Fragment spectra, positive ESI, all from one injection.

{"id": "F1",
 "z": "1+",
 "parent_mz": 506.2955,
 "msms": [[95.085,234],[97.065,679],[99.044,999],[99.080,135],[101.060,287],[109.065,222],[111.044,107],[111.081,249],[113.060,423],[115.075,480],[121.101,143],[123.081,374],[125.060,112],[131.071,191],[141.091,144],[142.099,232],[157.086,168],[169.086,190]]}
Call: Candidate ion formulas, none certain: C24H44NO10+ (score 0.83, explains 97%). If C24H44NO10+: main product ions: 169.086 C9H13O3+, 157.086 C8H13O3+, 141.091 C8H13O2+, 131.071 C6H11O3+, 125.060 C7H9O2+, 123.081 C8H11O+, 121.101 C9H13+, 115.075 C6H11O2+, 113.060 C6H9O2+, 111.081 C7H11O+, 111.044 C6H7O2+, 109.065 C7H9O+, 101.060 C5H9O2+, 99.080 C6H11O+, 99.044 C5H7O2+, 97.065 C6H9O+, 95.085 C7H11+. tR 147 s.

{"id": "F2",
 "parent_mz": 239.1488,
 "msms": [[101.060,19],[109.065,23],[109.101,20],[111.044,22],[113.060,29],[123.081,39],[133.086,999,"C6H13O3+ (*CCOCCOCCO)"],[151.097,91,"C6H15O4+ (*OCCOCCOCCO)"],[151.112,22],[177.112,151,"C8H17O4+ (*CCOCCOCCOCCO)"],[179.107,34],[181.086,61],[193.123,65],[195.123,90,"C8H19O5+ (loss of C2H4O)"],[203.107,19],[221.118,69],[221.153,31],[239.149,381,"C10H23O6+ (precursor)"]]}
Call: Likely pentaethylene glycol, OCCOCCOCCOCCOCCO (C10H22O6, [M+H]+). Likely class: Organooxygen compounds. Estimated probability 0.89. tR 148 s.
Structure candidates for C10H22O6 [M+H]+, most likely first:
- pentaethylene glycol, OCCOCCOCCOCCOCCO, p=0.89
- other, p=0.11

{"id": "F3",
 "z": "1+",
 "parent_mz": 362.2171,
 "msms": [[93.070,75,"C7H9+"],[95.085,139,"C7H11+"],[97.065,637,"C6H9O+"],[99.044,999,"C5H7O2+"],[101.060,279,"C5H9O2+"],[111.080,295,"C7H11O+"],[113.060,516,"C6H9O2+"],[115.075,498,"C6H11O2+"],[123.080,309,"C8H11O+"],[131.071,229,"C6H11O3+"],[141.091,119,"C8H13O2+"],[157.086,309,"C8H13O3+"],[232.055,80],[347.256,82],[354.651,87],[358.854,92]]}
Call: Likely formula C17H28O7 ([M+NH4]+, ion C17H32NO7+). Estimated probability 0.79. tR 150 s.

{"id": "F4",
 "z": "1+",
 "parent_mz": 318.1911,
 "msms": [[95.085,57,"C7H11+"],[97.065,430,"C6H9O+"],[99.044,999,"C5H7O2+"],[101.060,145,"C5H9O2+"],[109.064,61,"C7H9O+"],[109.101,42,"C8H13+"],[111.044,53,"C6H7O2+"],[111.080,58,"C7H11O+"],[113.060,143,"C6H9O2+"],[115.075,306,"C6H11O2+"],[123.081,90,"C8H11O+ (loss of C7H17NO5)"],[125.060,49,"C7H9O2+ (loss of C8H19NO4)"],[137.097,48,"C9H13O+ (loss of C6H15NO5)"],[141.091,91,"C8H13O2+ (loss of C7H15NO4)"],[145.049,43,"C6H9O4+ (loss of C9H19NO2)"],[157.086,409,"C8H13O3+ (loss of C7H15NO3)"],[246.209,47],[274.202,103,"C14H28NO4+ (loss of CO2)"]]}
Call: Likely formula C15H24O6 ([M+NH4]+, ion C15H28NO6+). Estimated probability 0.87. tR 152 s.
Structure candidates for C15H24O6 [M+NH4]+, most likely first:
- CC=COC1C(C2COC(C)(C)O2)OC2OC(C)(C)OC21, p=0.11
- other, p=0.89

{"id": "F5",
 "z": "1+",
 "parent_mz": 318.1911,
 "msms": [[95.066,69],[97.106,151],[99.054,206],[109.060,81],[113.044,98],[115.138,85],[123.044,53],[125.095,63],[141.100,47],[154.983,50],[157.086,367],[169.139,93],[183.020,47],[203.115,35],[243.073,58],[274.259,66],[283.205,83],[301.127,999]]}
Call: The ion is C15H28NO6+. A better scan would help confirm this. Some main peaks are unassigned, so the spectrum may be mixed. tR 153 s.

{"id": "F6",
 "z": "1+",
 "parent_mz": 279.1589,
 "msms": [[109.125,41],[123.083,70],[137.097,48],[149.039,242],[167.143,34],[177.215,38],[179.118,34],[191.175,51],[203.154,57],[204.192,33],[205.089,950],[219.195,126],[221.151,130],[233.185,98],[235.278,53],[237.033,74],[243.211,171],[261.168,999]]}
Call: Tentative composition C16H23O4+. Some main peaks are unassigned, so the spectrum may be mixed. tR 153 s.

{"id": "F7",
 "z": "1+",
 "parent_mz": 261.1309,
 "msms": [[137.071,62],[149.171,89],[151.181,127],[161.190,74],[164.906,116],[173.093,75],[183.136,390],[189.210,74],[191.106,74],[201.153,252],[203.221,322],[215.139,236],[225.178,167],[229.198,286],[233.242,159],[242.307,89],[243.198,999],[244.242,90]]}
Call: The ion is C10H22NaO6+. Another ion of the same compound would help confirm this. Some main peaks are unassigned, so the spectrum may be mixed. tR 154 s.

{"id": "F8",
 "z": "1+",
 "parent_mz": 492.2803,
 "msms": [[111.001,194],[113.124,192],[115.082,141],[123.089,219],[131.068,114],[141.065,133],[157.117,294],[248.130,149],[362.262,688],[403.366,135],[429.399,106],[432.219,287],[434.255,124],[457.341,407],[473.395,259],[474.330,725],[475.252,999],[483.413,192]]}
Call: The ion is C23H42NO10+. A better scan would help confirm this. Some main peaks are unassigned, so the spectrum may be mixed. tR 155 s.

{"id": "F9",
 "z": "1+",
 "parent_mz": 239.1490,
 "msms": [[111.044,28],[113.060,33],[123.042,36],[123.080,55,"C8H11O+ (loss of C2H12O5)"],[133.086,999,"C6H13O3+ (*CCOCCOCCO)"],[151.097,84,"C6H15O4+ (*OCCOCCOCCO)"],[151.111,30],[175.112,33],[175.149,29],[177.112,120,"C8H17O4+ (*CCOCCOCCOCCO)"],[179.107,62],[181.085,118],[193.084,88],[193.123,85],[195.123,70,"C8H19O5+ (loss of C2H4O)"],[221.079,42],[221.117,86],[221.152,32]]}
Call: Likely pentaethylene glycol, OCCOCCOCCOCCOCCO (C10H22O6, [M+H]+). Likely class: Organooxygen compounds. Estimated probability 0.88. tR 156 s.
Structure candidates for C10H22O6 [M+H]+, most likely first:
- pentaethylene glycol, OCCOCCOCCOCCOCCO, p=0.88
- other, p=0.12

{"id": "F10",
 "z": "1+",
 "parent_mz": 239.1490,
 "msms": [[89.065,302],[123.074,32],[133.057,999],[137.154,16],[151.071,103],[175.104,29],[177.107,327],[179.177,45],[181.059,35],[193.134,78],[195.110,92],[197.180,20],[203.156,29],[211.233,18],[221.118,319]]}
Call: The ion is C10H23O6+. A better scan would help confirm this. Some main peaks are unassigned, so the spectrum may be mixed. tR 157 s.

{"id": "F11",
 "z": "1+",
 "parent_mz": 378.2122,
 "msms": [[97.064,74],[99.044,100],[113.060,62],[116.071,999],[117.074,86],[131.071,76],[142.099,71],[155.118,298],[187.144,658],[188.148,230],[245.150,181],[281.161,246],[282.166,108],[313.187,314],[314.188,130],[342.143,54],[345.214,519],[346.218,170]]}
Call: Tentative composition C17H32NO8+. Another ion of the same compound would help confirm this. tR 161 s.

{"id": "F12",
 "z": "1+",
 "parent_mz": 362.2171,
 "msms": [[97.065,633,"C6H9O+"],[99.044,999,"C5H7O2+"],[101.060,355,"C5H9O2+"],[111.080,304,"C7H11O+"],[113.060,293,"C6H9O2+"],[115.075,364,"C6H11O2+"],[123.081,229,"C8H11O+"],[128.953,144],[131.070,227,"C6H11O3+"],[157.087,188,"C8H13O3+"],[173.057,121],[224.753,114],[225.082,160],[243.158,141,"C13H23O4+ (loss of C4H9NO3)"],[290.341,113],[298.872,145],[339.927,130]]}
Call: Likely formula C17H28O7 ([M+NH4]+, ion C17H32NO7+). Estimated probability 0.77. tR 162 s.

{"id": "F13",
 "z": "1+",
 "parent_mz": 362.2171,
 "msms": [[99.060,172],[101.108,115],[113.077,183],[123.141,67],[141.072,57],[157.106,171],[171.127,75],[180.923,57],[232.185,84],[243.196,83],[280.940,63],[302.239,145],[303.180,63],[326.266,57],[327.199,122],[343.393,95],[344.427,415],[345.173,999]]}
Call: The ion is C17H32NO7+. A better scan would help confirm this. Some main peaks are unassigned, so the spectrum may be mixed. tR 163 s.

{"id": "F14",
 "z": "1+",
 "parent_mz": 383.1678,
 "msms": [[100.112,250],[121.062,384,"C6H10NaO+"],[123.042,999,"C5H8NaO2+"],[128.954,374],[137.058,587,"C6H10NaO2+"],[179.069,209,"C8H12NaO3+"],[181.084,342,"C8H14NaO3+"],[183.063,196,"C7H12NaO4+"],[193.084,277,"C9H14NaO3+ (loss of C8H14O5)"],[195.100,246,"C9H16NaO3+ (loss of C8H12O5)"],[209.079,317,"C9H14NaO4+ (loss of C8H14O4)"],[223.094,262,"C10H16NaO4+ (loss of C7H12O4)"],[237.110,303,"C11H18NaO4+ (loss of C6H10O4)"],[251.126,404,"C12H20NaO4+ (loss of C5H8O4)"],[253.105,425,"C11H18NaO5+ (loss of C6H10O3)"],[267.121,276,"C12H20NaO5+ (loss of C5H8O3)"],[295.152,506,"C14H24NaO5+ (loss of C3H4O3)"],[301.176,258]]}
Call: Likely formula C17H28O8 ([M+Na]+, ion C17H28NaO8+). A better scan would help confirm this. Estimated probability 0.77. tR 165 s.

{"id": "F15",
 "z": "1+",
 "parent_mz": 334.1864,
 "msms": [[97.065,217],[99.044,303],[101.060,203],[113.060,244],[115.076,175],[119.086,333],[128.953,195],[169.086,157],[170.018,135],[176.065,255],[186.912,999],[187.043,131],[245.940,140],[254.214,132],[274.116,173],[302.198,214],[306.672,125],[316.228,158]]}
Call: By mass alone: 119.086 C9H11+, 115.076 C6H11O2+, 113.060 C6H9O2+, 101.060 C5H9O2+, 99.044 C5H7O2+, 97.065 C6H9O+. tR 166 s.

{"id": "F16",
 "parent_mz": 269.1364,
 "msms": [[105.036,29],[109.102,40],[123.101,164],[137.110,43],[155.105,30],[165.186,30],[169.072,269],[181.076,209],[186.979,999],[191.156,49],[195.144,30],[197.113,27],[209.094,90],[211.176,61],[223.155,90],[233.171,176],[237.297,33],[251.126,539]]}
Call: Losses from the precursor: H2O to 251.126. By mass alone: 169.072 C6H9N4O2+. tR 170 s.

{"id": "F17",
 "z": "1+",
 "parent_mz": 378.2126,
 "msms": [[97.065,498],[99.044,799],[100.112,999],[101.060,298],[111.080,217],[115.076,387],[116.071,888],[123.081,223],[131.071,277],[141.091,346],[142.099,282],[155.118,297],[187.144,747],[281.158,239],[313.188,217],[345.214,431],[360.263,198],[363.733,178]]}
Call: Candidate ion formulas, none certain: C17H32NO8+ (score 0.14, explains 65%). By mass alone: 155.118 C8H15N2O+, 141.091 C8H13O2+, 131.071 C6H11O3+, 123.081 C8H11O+, 116.071 C5H10NO2+, 115.076 C6H11O2+, 111.080 C7H11O+, 101.060 C5H9O2+, 100.112 C6H14N+, 99.044 C5H7O2+, 97.065 C6H9O+. tR 173 s.

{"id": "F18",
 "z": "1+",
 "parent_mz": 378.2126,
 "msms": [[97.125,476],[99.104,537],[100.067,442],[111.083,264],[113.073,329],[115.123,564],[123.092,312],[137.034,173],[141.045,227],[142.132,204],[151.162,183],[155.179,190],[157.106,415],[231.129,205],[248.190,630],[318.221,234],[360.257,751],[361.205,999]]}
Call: By mass alone: 155.179 C11H23+, 141.045 C9H5N2+, 123.092 C7H11N2+, 115.123 C6H15N2+. tR 173 s.

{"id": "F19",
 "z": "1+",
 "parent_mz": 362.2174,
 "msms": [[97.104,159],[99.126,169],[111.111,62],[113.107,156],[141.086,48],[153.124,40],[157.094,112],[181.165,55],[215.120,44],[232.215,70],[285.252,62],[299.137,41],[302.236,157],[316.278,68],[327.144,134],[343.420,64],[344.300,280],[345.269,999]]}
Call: The ion is C17H32NO7+. A better scan would help confirm this. Some main peaks are unassigned, so the spectrum may be mixed. tR 174 s.

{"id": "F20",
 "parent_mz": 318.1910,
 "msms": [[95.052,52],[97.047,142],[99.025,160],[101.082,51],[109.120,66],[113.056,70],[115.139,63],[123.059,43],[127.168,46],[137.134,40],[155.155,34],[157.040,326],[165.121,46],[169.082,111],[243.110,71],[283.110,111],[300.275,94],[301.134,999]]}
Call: The ion is C15H28NO6+. A better scan would help confirm this. Some main peaks are unassigned, so the spectrum may be mixed. tR 178 s.

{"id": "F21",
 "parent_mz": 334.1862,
 "msms": [[97.065,999,"C6H9O+"],[99.044,877,"C5H7O2+"],[101.060,882,"C5H9O2+"],[109.065,299,"C7H9O+"],[113.060,813,"C6H9O2+"],[115.075,704,"C6H11O2+"],[139.074,189],[142.943,215],[157.087,350,"C8H13O3+ (loss of C7H15NO4)"],[159.988,193,"C4H2NO6+ (loss of C11H26O)"],[169.087,583,"C9H13O3+ (loss of C6H15NO4)"],[183.101,282,"C10H15O3+ (loss of C5H13NO4)"],[227.074,190],[262.004,195],[274.182,423],[316.191,494],[316.227,393],[317.167,248]]}
Call: Tentative composition C15H28NO7+. A better scan would help confirm this. Estimated probability 0.71. tR 178 s.

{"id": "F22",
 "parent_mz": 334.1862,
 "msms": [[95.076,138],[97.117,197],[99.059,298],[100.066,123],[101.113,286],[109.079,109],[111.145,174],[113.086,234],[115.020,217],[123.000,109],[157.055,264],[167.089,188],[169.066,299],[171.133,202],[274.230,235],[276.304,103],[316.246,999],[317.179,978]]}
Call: Tentative composition C15H28NO7+. A better scan would help confirm this. Some main peaks are unassigned, so the spectrum may be mixed. tR 178 s.

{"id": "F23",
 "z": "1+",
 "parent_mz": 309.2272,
 "msms": [[109.102,63,"C8H13+"],[117.091,999,"C6H13O2+ (loss of C9H20O4)"],[121.102,70,"C9H13+ (loss of C6H20O6)"],[123.080,191,"C8H11O+ (loss of C7H22O5)"],[137.097,98,"C9H13O+ (loss of C6H20O5)"],[139.075,62,"C8H11O2+ (loss of C7H22O4)"],[169.086,55,"C9H13O3+ (loss of C6H20O3)"],[175.133,139,"C9H19O3+ (loss of C6H14O3)"],[181.084,70],[193.085,75],[195.062,53],[207.102,53],[221.115,53],[249.110,117],[251.089,95],[251.127,73],[291.161,70],[291.199,78]]}
Call: Tentatively PPG (5), CC(O)COC(C)COC(C)COC(C)COC(C)CO or a related isomer (C15H32O6, [M+H]+). Likely class: Organooxygen compounds. Estimated probability 0.52. tR 180 s.
Structure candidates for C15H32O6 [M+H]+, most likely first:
- PPG (5), CC(O)COC(C)COC(C)COC(C)COC(C)CO, p=0.14
- OCCCOCCCOCCCOCCCOCCCO, p=0.11
- COC(C)COCC(C)OCCOC(C)COCC(C)O, p=0.04
- other, p=0.71

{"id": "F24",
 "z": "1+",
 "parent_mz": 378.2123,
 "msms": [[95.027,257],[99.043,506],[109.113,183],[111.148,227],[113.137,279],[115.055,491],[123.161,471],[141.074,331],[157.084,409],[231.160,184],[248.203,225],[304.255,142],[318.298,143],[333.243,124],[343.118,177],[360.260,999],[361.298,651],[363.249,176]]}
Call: No annotation. tR 183 s.

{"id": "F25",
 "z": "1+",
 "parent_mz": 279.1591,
 "msms": [[95.086,80,"C7H11+ (loss of C9H12O4)"],[109.101,126,"C8H13+ (loss of C8H10O4)"],[121.101,107,"C9H13+ (loss of C7H10O4)"],[123.081,117,"C8H11O+ (loss of C8H12O3)"],[137.097,314,"C9H13O+ (loss of C7H10O3)"],[139.112,92,"C9H15O+ (loss of C7H8O3)"],[149.024,423,"C8H5O3+ (loss of C8H18O)"],[151.112,99,"C10H15O+ (loss of C6H8O3)"],[191.105,115],[191.143,84,"C13H19O+ (loss of C3H4O3)"],[193.160,81,"C13H21O+ (loss of C3H2O3)"],[219.175,86],[233.154,87,"C15H21O2+ (loss of CH2O2)"],[243.138,92,"C16H19O2+ (loss of 2 H2O)"],[261.148,168],[261.185,120],[261.222,143],[279.158,999,"C16H23O4+ (precursor)"]]}
Call: Likely formula C16H22O4 ([M+H]+, ion C16H23O4+). Estimated probability 0.84. tR 184 s.
Structure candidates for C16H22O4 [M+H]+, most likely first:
- Dibutyl phthalate, CCCCOC(=O)c1ccccc1C(=O)OCCCC, p=0.14
- other, p=0.86

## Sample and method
Organism or sample type: Homo sapiens
Instrument: LTQ Orbitrap Velos
Preparation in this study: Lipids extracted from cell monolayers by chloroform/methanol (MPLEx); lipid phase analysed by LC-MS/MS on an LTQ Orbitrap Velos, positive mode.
This injection: method: lipidomics LC-MS/MS positive mode, LTQ Orbitrap Velos; time: 24 h; extract: chloroform/methanol lipid phase (MPLEx); treatment: mock infection (no virus); material: hepatocarcinoma cell line cells
Title: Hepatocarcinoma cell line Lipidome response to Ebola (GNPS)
